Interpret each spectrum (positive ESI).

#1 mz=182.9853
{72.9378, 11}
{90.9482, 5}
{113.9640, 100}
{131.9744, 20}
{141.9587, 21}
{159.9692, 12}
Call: Reads as inorganic or metal-containing ion. RT 0.0 min.

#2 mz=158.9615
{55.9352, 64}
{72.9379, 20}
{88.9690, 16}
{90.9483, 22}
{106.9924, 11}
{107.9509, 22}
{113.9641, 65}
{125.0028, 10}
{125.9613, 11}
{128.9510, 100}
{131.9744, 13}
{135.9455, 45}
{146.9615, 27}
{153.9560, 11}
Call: Reads as inorganic or metal-containing ion. RT 0.0 min.

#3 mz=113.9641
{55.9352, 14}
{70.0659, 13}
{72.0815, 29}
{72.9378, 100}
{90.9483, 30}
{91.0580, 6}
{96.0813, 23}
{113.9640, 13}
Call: Reads as iron adduct ion (FeC2H4NO+). This scan alone may not settle the call. RT 0.0 min.

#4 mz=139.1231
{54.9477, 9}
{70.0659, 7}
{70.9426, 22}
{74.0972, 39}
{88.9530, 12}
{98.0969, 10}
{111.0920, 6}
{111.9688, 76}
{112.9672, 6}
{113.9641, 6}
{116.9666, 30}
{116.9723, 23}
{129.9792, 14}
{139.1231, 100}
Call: Tentative composition C8H15N2+. Another ion of the same compound would help confirm this. Much of the strong signal is not assigned to this ion. RT 0.1 min.

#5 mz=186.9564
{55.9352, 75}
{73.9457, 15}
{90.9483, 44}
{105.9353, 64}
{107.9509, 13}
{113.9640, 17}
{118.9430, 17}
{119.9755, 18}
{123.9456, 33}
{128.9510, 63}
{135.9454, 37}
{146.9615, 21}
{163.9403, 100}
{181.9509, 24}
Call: Reads as inorganic or metal-containing ion. RT 0.1 min.

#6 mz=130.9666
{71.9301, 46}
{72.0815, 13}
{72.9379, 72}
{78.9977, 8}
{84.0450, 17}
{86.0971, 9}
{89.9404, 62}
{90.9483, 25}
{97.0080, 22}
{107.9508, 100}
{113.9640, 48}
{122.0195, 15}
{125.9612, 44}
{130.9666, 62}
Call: Reads as iron adduct ion (FeC2H5NO2+). RT 0.1 min.

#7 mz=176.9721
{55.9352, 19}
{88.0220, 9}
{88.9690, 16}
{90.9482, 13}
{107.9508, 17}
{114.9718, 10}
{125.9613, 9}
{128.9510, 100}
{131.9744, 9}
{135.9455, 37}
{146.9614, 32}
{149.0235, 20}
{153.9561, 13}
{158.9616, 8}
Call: Reads as inorganic or metal-containing ion. RT 0.1 min.

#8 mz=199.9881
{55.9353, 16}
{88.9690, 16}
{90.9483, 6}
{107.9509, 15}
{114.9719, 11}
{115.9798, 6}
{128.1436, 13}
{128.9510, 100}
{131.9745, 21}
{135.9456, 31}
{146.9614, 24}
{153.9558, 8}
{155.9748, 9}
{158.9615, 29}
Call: Reads as inorganic or metal-containing ion. RT 0.1 min.

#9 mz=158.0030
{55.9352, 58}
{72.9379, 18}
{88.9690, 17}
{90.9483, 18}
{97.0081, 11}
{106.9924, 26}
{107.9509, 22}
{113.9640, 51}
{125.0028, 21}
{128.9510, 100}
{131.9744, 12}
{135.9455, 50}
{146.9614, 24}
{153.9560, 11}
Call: Reads as inorganic or metal-containing ion. RT 0.1 min.

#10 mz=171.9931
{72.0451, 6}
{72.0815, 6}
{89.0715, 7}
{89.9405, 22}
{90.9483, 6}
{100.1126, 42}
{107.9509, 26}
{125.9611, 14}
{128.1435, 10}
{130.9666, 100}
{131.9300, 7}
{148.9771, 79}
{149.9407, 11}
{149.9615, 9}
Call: Reads as inorganic or metal-containing ion. RT 0.1 min.

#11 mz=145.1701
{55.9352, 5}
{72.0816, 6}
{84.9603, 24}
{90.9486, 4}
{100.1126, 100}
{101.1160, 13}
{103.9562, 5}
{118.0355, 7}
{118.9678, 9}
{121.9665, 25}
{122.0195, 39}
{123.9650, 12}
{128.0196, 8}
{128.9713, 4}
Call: Ion C8H21N2+, likely [M+H]+ of C8H20N2; structure open. Much of the strong signal is not assigned to this ion. RT 0.1 min.

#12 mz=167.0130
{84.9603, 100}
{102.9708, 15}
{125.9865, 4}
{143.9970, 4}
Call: Reads as inorganic or metal-containing ion. RT 0.1 min.

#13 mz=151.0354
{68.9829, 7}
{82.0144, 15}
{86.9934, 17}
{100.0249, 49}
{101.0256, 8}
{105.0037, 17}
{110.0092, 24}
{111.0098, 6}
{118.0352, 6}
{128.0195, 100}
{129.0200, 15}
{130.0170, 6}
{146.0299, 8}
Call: Reads as magnesium adduct ion (MgC5H7N2O2+). RT 0.1 min.

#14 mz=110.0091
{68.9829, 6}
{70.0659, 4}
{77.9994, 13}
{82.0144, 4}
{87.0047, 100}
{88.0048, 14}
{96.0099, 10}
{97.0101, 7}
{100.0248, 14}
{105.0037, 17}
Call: Reads as magnesium adduct ion (MgC3H4NO2+). RT 0.1 min.

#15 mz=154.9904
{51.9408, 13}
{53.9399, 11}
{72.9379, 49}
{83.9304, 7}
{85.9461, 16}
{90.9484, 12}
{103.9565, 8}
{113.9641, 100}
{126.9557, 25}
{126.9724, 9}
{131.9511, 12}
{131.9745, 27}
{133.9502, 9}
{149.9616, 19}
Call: Reads as inorganic or metal-containing ion. RT 0.1 min.

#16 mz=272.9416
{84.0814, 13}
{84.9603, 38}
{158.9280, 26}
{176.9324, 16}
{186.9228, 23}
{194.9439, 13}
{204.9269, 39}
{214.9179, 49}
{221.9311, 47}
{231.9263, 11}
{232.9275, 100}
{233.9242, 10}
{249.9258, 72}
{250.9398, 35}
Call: Reads as inorganic or metal-containing ion. RT 0.2 min.

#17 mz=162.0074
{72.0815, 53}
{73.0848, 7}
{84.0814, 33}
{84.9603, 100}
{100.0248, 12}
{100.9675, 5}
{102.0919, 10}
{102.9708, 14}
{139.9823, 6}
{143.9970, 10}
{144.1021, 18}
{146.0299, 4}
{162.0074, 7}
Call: Reads as inorganic or metal-containing ion. This scan alone may not settle the call. RT 0.2 min.

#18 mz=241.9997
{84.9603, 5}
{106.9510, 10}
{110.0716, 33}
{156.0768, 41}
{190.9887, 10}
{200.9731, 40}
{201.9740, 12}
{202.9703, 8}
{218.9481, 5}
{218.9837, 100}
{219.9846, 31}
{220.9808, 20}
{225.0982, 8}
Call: No annotation. RT 0.2 min.

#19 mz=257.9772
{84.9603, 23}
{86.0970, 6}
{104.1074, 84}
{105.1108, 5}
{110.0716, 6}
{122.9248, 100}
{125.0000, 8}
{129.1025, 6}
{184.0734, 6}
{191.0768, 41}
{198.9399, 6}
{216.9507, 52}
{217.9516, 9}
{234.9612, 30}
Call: Reads as inorganic or metal-containing ion. This scan alone may not settle the call. RT 0.2 min.

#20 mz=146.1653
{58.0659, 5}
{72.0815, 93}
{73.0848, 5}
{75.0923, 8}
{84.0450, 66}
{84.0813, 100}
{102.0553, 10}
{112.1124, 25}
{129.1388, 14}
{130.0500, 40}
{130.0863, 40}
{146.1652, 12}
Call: The ion is C7H20N3+. Much of the strong signal is not assigned to this ion. RT 0.2 min.

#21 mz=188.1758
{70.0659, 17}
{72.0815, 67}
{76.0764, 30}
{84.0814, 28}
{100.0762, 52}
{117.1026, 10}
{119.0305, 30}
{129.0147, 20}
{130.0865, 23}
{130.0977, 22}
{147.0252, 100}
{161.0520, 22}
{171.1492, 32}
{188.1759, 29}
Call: Ion C9H22N3O+, likely [M+H]+ of C9H21N3O; structure open. This scan alone may not settle the call. RT 0.2 min.
Ranked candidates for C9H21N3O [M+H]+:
  N1-Acetylspermidine, CC(=O)NCCCNCCCCN 17%
  something else 83%
Peaks:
  188.1759 precursor
  171.1492 C9H19N2O+ (loss of NH3)
  130.0977 C5H12N3O+ (loss of C4H10)
  117.1026 C5H13N2O+ (loss of C4H9N)
  100.0762 C5H10NO+ (loss of C4H12N2)
  84.0814 C5H10N+
  76.0764 C3H10NO+
  72.0815 C4H10N+
  70.0659 C4H8N+

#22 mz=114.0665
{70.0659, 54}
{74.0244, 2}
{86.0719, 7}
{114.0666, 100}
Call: The ion is C4H8N3O+. RT 0.3 min.

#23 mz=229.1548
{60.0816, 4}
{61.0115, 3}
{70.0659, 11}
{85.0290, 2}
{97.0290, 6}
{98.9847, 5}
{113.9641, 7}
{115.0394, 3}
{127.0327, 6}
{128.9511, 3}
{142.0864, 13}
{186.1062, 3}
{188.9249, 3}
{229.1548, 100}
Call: Ion C11H21N2O3+, likely [M+H]+ of C11H20N2O3; structure open. This scan alone may not settle the call. RT 0.3 min.
Peaks:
  229.1548 precursor
  142.0864 C7H12NO2+ (loss of C4H9NO)
  115.0394 C5H7O3+
  97.0290 C5H5O2+
  85.0290 C4H5O2+
  70.0659 C4H8N+
  60.0816 C3H10N+

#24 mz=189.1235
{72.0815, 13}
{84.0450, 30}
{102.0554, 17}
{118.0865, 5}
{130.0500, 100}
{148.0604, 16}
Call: Ion C8H17N2O3+, likely [M+H]+ of C8H16N2O3; structure open. RT 0.3 min.
Ranked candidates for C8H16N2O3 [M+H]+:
  propan-2-yl (2S)-2,5-diamino-5-oxopentanoate, CC(C)OC(=O)C(N)CCC(N)=O 16%
  something else 84%
Peaks:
  130.0500 C5H8NO3+ (loss of C3H9N)
  118.0865 C5H12NO2+ (loss of C3H5NO)
  102.0554 C4H8NO2+ (loss of C4H9NO)
  84.0450 C4H6NO+
  72.0815 C4H10N+

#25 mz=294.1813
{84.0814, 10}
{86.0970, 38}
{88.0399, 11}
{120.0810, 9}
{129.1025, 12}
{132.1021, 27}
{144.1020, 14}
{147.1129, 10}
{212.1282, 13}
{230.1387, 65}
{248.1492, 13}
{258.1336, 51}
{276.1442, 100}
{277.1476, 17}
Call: Ion C15H24N3O3+, likely [M+H]+ of C15H23N3O3; structure open. RT 0.3 min.

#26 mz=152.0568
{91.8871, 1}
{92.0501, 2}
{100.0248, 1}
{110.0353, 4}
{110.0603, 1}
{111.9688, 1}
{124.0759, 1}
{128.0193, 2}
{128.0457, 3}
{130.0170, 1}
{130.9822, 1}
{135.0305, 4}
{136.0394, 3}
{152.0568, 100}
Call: The ion is C5H6N5O+. RT 0.3 min.

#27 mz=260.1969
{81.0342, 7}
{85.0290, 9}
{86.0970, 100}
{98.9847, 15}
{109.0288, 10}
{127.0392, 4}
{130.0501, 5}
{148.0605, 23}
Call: Ion C12H26N3O3+, likely [M+H]+ of C12H25N3O3; structure open. RT 0.4 min.
Peaks:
  130.0501 C5H8NO3+
  127.0392 C6H7O3+
  109.0288 C6H5O2+
  86.0970 C5H12N+
  85.0290 C4H5O2+
  81.0342 C5H5O+

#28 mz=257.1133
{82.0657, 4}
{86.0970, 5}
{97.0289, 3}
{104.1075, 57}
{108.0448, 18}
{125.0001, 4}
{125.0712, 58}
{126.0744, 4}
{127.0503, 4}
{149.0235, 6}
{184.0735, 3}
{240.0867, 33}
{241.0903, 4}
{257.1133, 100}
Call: [M+H]+ of C11H16N2O5; best candidate, uncertain: 1-(beta-Ribofuranosyl)-1,4-dihydronicotinamide, NC(=O)C1=CN(C2OC(CO)C(O)C2O)C=CC1. RT 0.4 min.
Ranked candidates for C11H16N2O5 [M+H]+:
  1-(beta-Ribofuranosyl)-1,4-dihydronicotinamide, NC(=O)C1=CN(C2OC(CO)C(O)C2O)C=CC1 53%
  O=C(NC1OC(CO)C(O)C1O)C1=CN=CCC1 4%
  something else 43%
Peaks:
  257.1133 precursor
  240.0867 C11H14NO5+ (loss of NH3)
  149.0235 C8H5O3+
  127.0503 C5H7N2O2+
  125.0712 C6H9N2O+
  108.0448 C6H6NO+
  104.1075 C5H14NO+
  97.0289 C5H5O2+
  86.0970 C5H12N+
  82.0657 C5H8N+

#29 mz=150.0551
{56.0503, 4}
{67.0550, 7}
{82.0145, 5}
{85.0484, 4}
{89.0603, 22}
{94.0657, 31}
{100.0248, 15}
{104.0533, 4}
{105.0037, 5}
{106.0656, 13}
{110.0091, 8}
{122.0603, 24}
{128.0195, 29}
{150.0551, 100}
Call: The ion is C8H8NO2+. RT 0.4 min.

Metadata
Organism or sample type: Homo sapiens
Instrument: Q Exactive
Study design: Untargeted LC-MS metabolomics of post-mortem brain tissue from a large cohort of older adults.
Material: brain tissue
Title: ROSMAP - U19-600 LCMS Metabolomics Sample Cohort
